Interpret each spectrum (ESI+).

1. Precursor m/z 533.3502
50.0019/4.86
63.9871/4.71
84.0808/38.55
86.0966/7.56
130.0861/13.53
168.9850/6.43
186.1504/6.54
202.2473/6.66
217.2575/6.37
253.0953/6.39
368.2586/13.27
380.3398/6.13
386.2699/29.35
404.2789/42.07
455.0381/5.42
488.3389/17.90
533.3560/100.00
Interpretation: Small ions: 130.0861 C6H12NO2+, 86.0966 C5H12N+, 84.0808 C5H10N+. Retention time: 4.0 min.

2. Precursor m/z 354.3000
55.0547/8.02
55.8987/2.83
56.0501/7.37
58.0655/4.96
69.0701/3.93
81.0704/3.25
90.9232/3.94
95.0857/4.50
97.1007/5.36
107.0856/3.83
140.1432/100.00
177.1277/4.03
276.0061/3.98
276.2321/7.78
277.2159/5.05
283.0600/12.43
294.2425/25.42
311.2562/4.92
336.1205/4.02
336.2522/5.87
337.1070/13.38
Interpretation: Ion formula probably C21H40NO3+. Class: Fatty Acyls. Estimated probability 0.85. Retention time: 4.3 min.
Annotated peaks: 55.0547 C4H7+ | 56.0501 C3H6N+ | 58.0655 C3H8N+ | 95.0857 C7H11+ | 97.1007 C7H13+ | 140.1432 C9H18N+ | 177.1277 C12H17O+ (loss of C9H23NO2) | 276.2321 C18H30NO+ (loss of C3H10O2) | 277.2159 C18H29O2+ (loss of C3H11NO) | 294.2425 C18H32NO2+ (loss of C3H8O)

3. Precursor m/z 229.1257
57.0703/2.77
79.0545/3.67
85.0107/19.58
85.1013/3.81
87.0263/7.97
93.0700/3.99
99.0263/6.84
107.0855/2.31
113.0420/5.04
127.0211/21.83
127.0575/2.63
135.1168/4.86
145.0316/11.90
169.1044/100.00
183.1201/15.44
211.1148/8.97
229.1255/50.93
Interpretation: Ion formula probably C12H21O2S+. Estimated probability 0.78. Retention time: 4.5 min.
Annotated peaks: 85.0107 C4H5S+ (loss of C8H16O2) | 87.0263 C4H7S+ (loss of C8H14O2) | 99.0263 C5H7S+ (loss of C7H14O2) | 113.0420 C6H9S+ (loss of C6H12O2) | 127.0211 C6H7OS+ (loss of C6H14O) | 135.1168 C10H15+ (loss of C2H6O2S) | 145.0316 C6H9O2S+ (loss of C6H12) | 169.1044 C10H17S+ (loss of C2H4O2) | 183.1201 C11H19S+ (loss of CH2O2) | 211.1148 C12H19OS+ (loss of H2O) | 229.1255 C12H21O2S+ precursor

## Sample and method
Source given for the study: environmental samples
Mass spectrometer: Q Exactive
Method: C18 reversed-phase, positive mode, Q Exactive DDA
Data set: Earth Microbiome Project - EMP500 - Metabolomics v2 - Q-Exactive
